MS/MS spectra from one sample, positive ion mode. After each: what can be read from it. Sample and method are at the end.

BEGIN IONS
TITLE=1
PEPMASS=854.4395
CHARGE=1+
211.1328 100 C12H19O3+
285.1695 87 C15H25O5+
495.2952 74 C27H43O8+
193.1223 52 C12H17O2+
267.1591 39 C15H23O4+
477.2850 28 C27H41O7+
459.2741 23 C27H39O6+
175.1116 9 C12H15O+
81.0341 8 C5H5O+
83.0861 6 C6H11+
85.0290 5 C4H5O2+
385.2375 4 C24H33O4+
147.1168 4 C11H15+
111.0808 4
367.2263 4
91.0396 3
95.0497 3
133.1011 3
END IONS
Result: Tentative composition C39H68NO19+. Observed at 5.5 min.

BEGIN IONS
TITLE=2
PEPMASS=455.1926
133.0648 100 C9H9O+
191.1430 98 C13H19O+
189.1275 33 C13H17O+
207.1379 33 C13H19O2+
127.0390 6 C6H7O3+
173.1320 5 C13H17+
147.1168 4
145.0497 3
121.1017 3
69.0342 3
107.0862 3
135.0806 3
83.0498 2
END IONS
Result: Tentative composition C22H31O10+. Observed at 5.0 min.

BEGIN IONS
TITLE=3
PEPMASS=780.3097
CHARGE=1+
249.1122 100 C14H17O4+
181.0495 99 C9H9O4+
325.0930 10 C15H17O8+
199.0600 10 C9H11O5+
184.0744 9
460.0221 6
116.0518 6
224.8111 6
221.1191 5
67.9235 5
92.0524 5
END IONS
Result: [M+NH4]+ of C37H46O17; a weak lead is COc1cc(C(=O)OCC2OC(OCC3C(CO)Cc4cc(OC)c(O)c(OC)c4C3c3cc(OC)c(O)c(OC)c3)C(O)C(O)C2O)cc(OC)c1O or something close to it. Likely class: Lignan glycosides. Observed at 4.9 min.
Possible structures for C37H46O17 [M+NH4]+ (probability): COc1cc(C(=O)OCC2OC(OCC3C(CO)Cc4cc(OC)c(O)c(OC)c4C3c3cc(OC)c(O)c(OC)c3)C(O)C(O)C2O)cc(OC)c1O (0.42) | COc1cc(C(=O)OC2C(OCC3C(CO)Cc4cc(OC)c(O)c(OC)c4C3c3cc(OC)c(O)c(OC)c3)OC(CO)C(O)C2O)cc(OC)c1O (0.04) | something else (0.54)

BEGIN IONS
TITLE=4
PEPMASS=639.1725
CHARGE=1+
207.0652 100 C11H11O4+
313.0708 50 C17H13O6+
175.0388 21 C10H7O3+
415.1029 4 C21H19O9+
433.1122 3
119.0496 3
147.0438 2
295.0607 2
337.0681 2
END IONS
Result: [M+H]+ of C32H30O14; a weak lead is COc1cc(C=CC(=O)OC2C(c3c(O)cc4oc(-c5ccc(O)cc5)cc(=O)c4c3O)OC(CO)C(O)C2O)cc(OC)c1O or something close to it. Likely class: Flavonoids. Observed at 5.8 min.
Possible structures for C32H30O14 [M+H]+ (probability): COc1cc(C=CC(=O)OC2C(c3c(O)cc4oc(-c5ccc(O)cc5)cc(=O)c4c3O)OC(CO)C(O)C2O)cc(OC)c1O (0.35) | COc1cc(C=CC(=O)Oc2cc3oc(-c4ccc(O)cc4)cc(=O)c3c(O)c2C2OC(CO)C(O)C(O)C2O)cc(OC)c1O (0.04) | COc1cc(C=CC(=O)OCC2OC(c3c(O)cc4oc(-c5ccc(O)cc5)cc(=O)c4c3O)C(O)C(O)C2O)cc(OC)c1O (in silico) (0.03) | something else (0.58)

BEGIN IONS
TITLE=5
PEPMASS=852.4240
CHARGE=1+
493.2797 100 C27H41O8+
283.1541 51 C15H23O5+
211.1329 44 C12H19O3+
285.1696 35 C15H25O5+
475.2685 19 C27H39O7+
193.1218 18 C12H17O2+
267.1593 13 C15H23O4+
81.0342 5 C5H5O+
85.0290 4 C4H5O2+
209.1169 4 C12H17O3+
457.2561 3
227.1271 3
145.1019 3
81.0708 3
163.1119 3
746.0869 3
111.0815 3
333.8032 3
END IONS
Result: Likely formula C39H62O19 ([M+NH4]+, ion C39H66NO19+). Observed at 5.9 min.

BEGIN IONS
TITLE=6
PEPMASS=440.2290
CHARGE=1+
167.0703 100 C9H11O3+
193.0863 25 C11H13O3+
163.0754 23 C10H11O2+
355.1535 12 C21H23O5+ (CH11NO3 lost)
405.1895 10 C22H29O7+ (H2O + NH3 lost)
387.1823 6 C22H27O6+ (2 H2O + NH3 lost)
151.0755 5 C9H11O2+
323.1265 5 C20H19O4+
181.0865 5 C10H13O3+
237.1116 4 C13H17O4+
368.3351 4
128.0964 4
131.0488 4
82.8769 3
END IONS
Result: [M+NH4]+ of C22H30O8; best candidate, uncertain: 5,5'-Dimethoxysecoisolariciresinol, COc1cc(CC(CO)C(CO)Cc2cc(OC)c(O)c(OC)c2)cc(OC)c1O. Likely class: Dibenzylbutane lignans. Observed at 4.9 min.
Possible structures for C22H30O8 [M+NH4]+ (probability): 5,5'-Dimethoxysecoisolariciresinol, COc1cc(CC(CO)C(CO)Cc2cc(OC)c(O)c(OC)c2)cc(OC)c1O (0.52) | something else (0.48)

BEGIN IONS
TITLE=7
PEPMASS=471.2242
471.2241 100 C24H31N4O6+ precursor
341.1021 16 C19H17O6+
453.0791 13
323.0909 7 C19H15O5+
114.1028 4 C5H12N3+
351.0489 4
454.1991 3 C24H28N3O6+ (NH3 lost)
381.0591 2
435.0688 2
162.0680 2 C10H10O2+•
143.0316 2
311.0917 2 C18H15O5+
412.1750 1 C23H26NO6+ (CH5N3 lost)
131.1293 1 C5H15N4+
115.0870 1 C5H11N2O+
291.0660 1
72.0815 1 C4H10N+
165.1867 1
END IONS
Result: Tentative composition C24H31N4O6+. Observed at 4.5 min.

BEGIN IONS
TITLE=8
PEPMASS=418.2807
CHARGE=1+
211.1692 100 C13H23O2+
193.1587 61 C13H21O+
135.1169 43 C10H15+
175.1482 30 C13H19+
109.1015 23 C8H13+
119.0857 19 C9H11+
133.1010 5 C10H13+
95.0861 4 C7H11+
123.0807 4
137.0960 4
151.1479 3
121.1012 3
107.0861 2
END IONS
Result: Likely formula C21H36O7 ([M+NH4]+, ion C21H40NO7+). Observed at 4.8 min.

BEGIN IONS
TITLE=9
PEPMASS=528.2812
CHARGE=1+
140.0705 100 C7H10NO2+
112.0759 90 C6H10NO+
158.0810 54 C7H12NO3+
284.1137 29 C13H18NO6+
191.1429 19 C13H19O+
70.0658 16 C4H8N+
302.1236 16 C13H20NO7+
266.1026 10 C13H16NO5+
127.0395 7 C6H7O3+
525.1741 6
109.0282 5 C6H5O2+
215.0937 4
55.8971 4
51.9326 4
END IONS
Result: Tentative composition C26H42NO10+. Observed at 4.8 min.

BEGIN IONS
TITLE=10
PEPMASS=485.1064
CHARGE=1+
485.1054 100 C22H22NaO11+ precursor
467.0954 70 C22H20NaO10+ (H2O lost)
365.0637 14 C18H14NaO7+
449.0844 13
395.0736 12 C19H16NaO8+ (C3H6O3 lost)
143.0315 12 C4H8NaO4+
335.0530 7 C17H12NaO6+
467.1619 4
299.1991 3
338.3770 3
224.7692 3
327.4061 3
224.7435 3
150.8157 3
109.0340 3
76.8973 2
END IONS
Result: [M+Na]+ of C22H22O11; probably Isoscoparin, COc1cc(-c2cc(=O)c3c(O)c(C4OC(CO)C(O)C(O)C4O)c(O)cc3o2)ccc1O or a near isomer. Observed at 4.6 min.
Possible structures for C22H22O11 [M+Na]+ (probability): Isoscoparin, COc1cc(-c2cc(=O)c3c(O)c(C4OC(CO)C(O)C(O)C4O)c(O)cc3o2)ccc1O (0.09) | Swertiajaponin, COc1cc2oc(-c3ccc(O)c(O)c3)cc(=O)c2c(O)c1C1OC(CO)C(O)C(O)C1O (0.04) | something else (0.87)

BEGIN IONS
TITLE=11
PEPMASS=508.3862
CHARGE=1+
508.3846 100 C26H54NO8+ precursor
346.3315 39 C20H44NO3+
490.3737 37 C26H52NO7+ (H2O lost)
328.3206 24 C20H42NO2+
88.0762 22 C4H10NO+
58.0659 9 C3H8N+
446.3470 6 C24H48NO6+ (C2H6O2 lost)
85.0289 5 C4H5O2+
310.3105 4 C20H40NO+
165.0913 2 C10H13O2+
166.0942 2
472.3714 2
284.2948 2
263.1821 1
88.9543 1
205.9013 1
69.0341 1
255.1507 1
END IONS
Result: A weak lead: HexSPB 20:0;O3, C26H53NO8, [M+H]+. A better scan would help confirm this. Observed at 5.4 min.

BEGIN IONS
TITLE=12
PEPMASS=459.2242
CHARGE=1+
193.1587 100 C13H21O+
135.1169 95 C10H15+
211.1692 91 C13H23O2+
175.1481 58 C13H19+
109.1015 56 C8H13+
119.0857 37 C9H11+
133.1012 13 C10H13+
95.0859 11 C7H11+
137.0961 9 C9H13O+
121.1013 8 C9H13+
151.1480 7 C11H19+
85.0289 6 C4H5O2+
127.0391 6 C6H7O3+
123.0806 6 C8H11O+
107.0859 5 C8H11+
149.1325 5 C11H17+
69.0705 4
165.1637 3
END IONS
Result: [M+H]+ of C22H34O10; a weak lead is CC1=CC(=O)CC(C)(C)C1CCC(C)OC1OC(COC(=O)CC(=O)O)C(O)C(O)C1O or something close to it. Likely class: Fatty Acyls. Observed at 5.1 min.
Possible structures for C22H34O10 [M+H]+ (probability): CC1=CC(=O)CC(C)(C)C1CCC(C)OC1OC(COC(=O)CC(=O)O)C(O)C(O)C1O (0.70) | something else (0.30)

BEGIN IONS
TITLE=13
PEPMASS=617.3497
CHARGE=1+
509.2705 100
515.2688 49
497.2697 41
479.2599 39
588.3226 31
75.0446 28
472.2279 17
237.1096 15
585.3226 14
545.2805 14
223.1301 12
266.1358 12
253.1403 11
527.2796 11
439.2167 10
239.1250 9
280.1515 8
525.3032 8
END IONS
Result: Losses from the precursor: CH4O to 585.3226. Low-mass fragments fit 75.0446 C3H7O2+. Observed at 4.8 min.

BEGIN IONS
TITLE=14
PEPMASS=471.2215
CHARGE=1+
471.2213 100 C21H36NaO10+ precursor
335.0951 49 C11H20NaO10+
380.0939 3
138.1658 3
453.0863 3
282.3228 3
185.0749 2
END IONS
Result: Likely formula C21H36O10 ([M+Na]+, ion C21H36NaO10+). A better scan would help confirm this. Observed at 5.2 min.
Possible structures for C21H36O10 [M+Na]+ (probability): Linalyl beta-vicianoside, C=CC(C)(CCC=C(C)C)OC1OC(COC2OCC(O)C(O)C2O)C(O)C(O)C1O (0.30) | C=CC(C)(CCC=C(C)C)OC1OC(COC2OC(CO)C(O)C2O)C(O)C(O)C1O (0.15) | CC(C)=CCCC(C)=CCOC1OC(COC2OC(CO)C(O)C2O)C(O)C(O)C1O (0.12) | C=CC(C)(CCC=C(C)C)OC1OC(COC2OCC(O)(CO)C2O)C(O)C(O)C1O (0.05) | something else (0.38)

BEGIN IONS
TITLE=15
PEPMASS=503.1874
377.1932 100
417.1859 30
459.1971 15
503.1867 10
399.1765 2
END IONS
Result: Losses from the precursor: CO2 to 459.1971, C3H2O3 to 417.1859. Candidate ion formulas, none certain: C21H31N2O12+ (score 0.51, explains 92%). If C21H31N2O12+: fragments: 459.1971 C20H31N2O10+, 417.1859 C18H29N2O9+. Observed at 5.1 min.

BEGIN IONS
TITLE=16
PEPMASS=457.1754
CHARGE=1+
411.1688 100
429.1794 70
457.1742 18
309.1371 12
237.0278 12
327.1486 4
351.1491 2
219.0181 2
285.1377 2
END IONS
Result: Losses from the precursor: CO to 429.1794, CH2O2 to 411.1688. Candidate ion formulas, none certain: C19H29N4O7S+ (score 0.15, explains 87%). Observed at 4.8 min.

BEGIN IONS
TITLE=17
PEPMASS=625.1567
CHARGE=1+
177.0546 100 C10H9O3+
329.0653 46 C17H13O7+
145.0285 10 C9H5O2+
625.1527 5 C31H29O14+ precursor
449.1090 3
431.0949 2
395.0779 2
299.0545 2
END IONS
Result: [M+H]+ of C31H28O14; a weak lead is COc1cc(C=CC(=O)OC2C(c3c(O)cc4oc(-c5ccc(O)c(O)c5)cc(=O)c4c3O)OC(CO)C(O)C2O)ccc1O or something close to it. Likely class: Flavonoids. Observed at 5.7 min.
Possible structures for C31H28O14 [M+H]+ (probability): COc1cc(C=CC(=O)OC2C(c3c(O)cc4oc(-c5ccc(O)c(O)c5)cc(=O)c4c3O)OC(CO)C(O)C2O)ccc1O (0.22) | 2''-O-Feruloylorientin, COc1cc(C=CC(=O)OC2C(c3c(O)cc(O)c4c(=O)cc(-c5ccc(O)c(O)c5)oc34)OC(CO)C(O)C2O)ccc1O (0.04) | COc1cc(C=CC(=O)OCC2OC(c3c(O)cc4oc(-c5ccc(O)c(O)c5)cc(=O)c4c3O)C(O)C(O)C2O)ccc1O (0.04) | something else (0.70)

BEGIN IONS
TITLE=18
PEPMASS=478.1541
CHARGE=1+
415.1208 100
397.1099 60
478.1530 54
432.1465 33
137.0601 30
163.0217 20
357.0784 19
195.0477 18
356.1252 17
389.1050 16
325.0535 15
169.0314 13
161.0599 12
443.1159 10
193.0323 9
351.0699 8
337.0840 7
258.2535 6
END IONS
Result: Tentative composition C19H28NO13+. A better scan would help confirm this. Observed at 4.6 min.

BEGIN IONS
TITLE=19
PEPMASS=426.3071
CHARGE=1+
131.0703 100 C6H11O3+
59.0499 35 C3H7O+
103.0756 12 C5H11O2+
117.0910 12 C6H13O2+
381.2474 5 C18H37O8+ (C2H7N lost)
189.1124 5 C9H17O4+
362.0989 3
247.1550 3
351.6757 3
100.0771 3
82.9198 3
85.0050 2
125.9118 2
END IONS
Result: Tentative composition C20H44NO8+. Observed at 5.8 min.

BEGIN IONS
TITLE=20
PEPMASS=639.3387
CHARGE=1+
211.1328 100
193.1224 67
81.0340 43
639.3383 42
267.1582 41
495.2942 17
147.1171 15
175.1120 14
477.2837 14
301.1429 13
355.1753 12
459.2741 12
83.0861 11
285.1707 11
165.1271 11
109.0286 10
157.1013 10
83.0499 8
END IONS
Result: Losses from the precursor: C6H12O6 to 459.2741. Candidate ion formulas, none certain: C33H51O12+ (score 0.59, explains 100%). Top candidate: [M+H]+ of C33H50O12. If C33H51O12+: peaks explained: 495.2942 C27H43O8+, 477.2837 C27H41O7+, 459.2741 C27H39O6+, 355.1753 C18H27O7+, 301.1429 C18H21O4+, 285.1707 C15H25O5+, 267.1582 C15H23O4+, 211.1328 C12H19O3+, 193.1224 C12H17O2+, 175.1120 C12H15O+, 165.1271 C11H17O+, 157.1013 C12H13+, 147.1171 C11H15+, 109.0286 C6H5O2+, 83.0861 C6H11+, 83.0499 C5H7O+, 81.0340 C5H5O+. Observed at 5.5 min.

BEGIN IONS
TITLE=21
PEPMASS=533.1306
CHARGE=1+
327.0862 100 C18H15O6+
297.0755 40 C17H13O5+
393.0976 15 C22H17O7+
471.1262 8
285.0741 7
351.0865 7 C20H15O6+
209.0447 6 C10H9O5+
429.1173 4
489.1400 3
357.0961 3
103.0394 3
453.1165 3
313.0711 3
533.1287 2 C25H25O13+ precursor
411.1075 2
515.1174 2
END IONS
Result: [M+H]+ of C25H24O13; a weak lead is COc1ccc(-c2cc(=O)c3c(O)c(C4OC(COC(=O)CC(=O)O)C(O)C(O)C4O)c(O)cc3o2)cc1 or something close to it. Observed at 4.9 min.

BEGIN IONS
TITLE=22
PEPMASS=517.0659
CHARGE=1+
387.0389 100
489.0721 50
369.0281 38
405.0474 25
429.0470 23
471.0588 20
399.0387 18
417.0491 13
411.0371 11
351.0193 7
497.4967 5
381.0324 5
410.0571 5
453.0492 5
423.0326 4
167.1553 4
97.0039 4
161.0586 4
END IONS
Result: Losses from the precursor: CO to 489.0721. Candidate ion formulas, none certain: C21H17N4O10S+ (score 0.15, explains 94%). Observed at 4.5 min.

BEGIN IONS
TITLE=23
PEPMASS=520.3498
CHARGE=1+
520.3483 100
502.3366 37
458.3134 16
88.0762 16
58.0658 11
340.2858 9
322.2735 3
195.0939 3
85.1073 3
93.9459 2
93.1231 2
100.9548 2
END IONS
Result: Losses from the precursor: C6H12O6 to 340.2858. Candidate ion formulas, none certain: C26H50NO9+ (score 0.71, explains 73%). Top candidate: [M+H]+ of C26H49NO9. If C26H50NO9+: peaks explained: 502.3366 C26H48NO8+, 458.3134 C24H44NO7+, 340.2858 C20H38NO3+, 322.2735 C20H36NO2+, 88.0762 C4H10NO+, 58.0658 C3H8N+. Observed at 5.0 min.

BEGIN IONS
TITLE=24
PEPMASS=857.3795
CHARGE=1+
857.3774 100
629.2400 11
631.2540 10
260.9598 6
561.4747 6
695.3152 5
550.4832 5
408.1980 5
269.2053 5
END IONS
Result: Tentative composition C39H62NaO19+. Another ion of the same compound would help confirm this. Observed at 5.9 min.

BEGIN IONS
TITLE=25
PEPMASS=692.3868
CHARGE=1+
211.1329 100 C12H19O3+
285.1694 84 C15H25O5+
193.1221 60 C12H17O2+
495.2946 53 C27H43O8+
267.1593 33 C15H23O4+
477.2894 21
459.2746 15
175.1115 15 C12H15O+
81.0342 10 C5H5O+
83.0861 8 C6H11+
111.0808 8 C7H11O+
95.0497 6 C6H7O+
157.1008 6 C12H13+
514.3705 5
425.8832 5
352.8681 5
225.7911 5
386.8343 5
END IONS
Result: Likely the lipid MGDG 24:4;O4 (C33H54O14, [M+NH4]+). Observed at 5.9 min.

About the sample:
Source: Maranta leuconeura
Instrument: Orbitrap Fusion
Material: leaf
Setting: botanical garden, adult live plants
Dataset: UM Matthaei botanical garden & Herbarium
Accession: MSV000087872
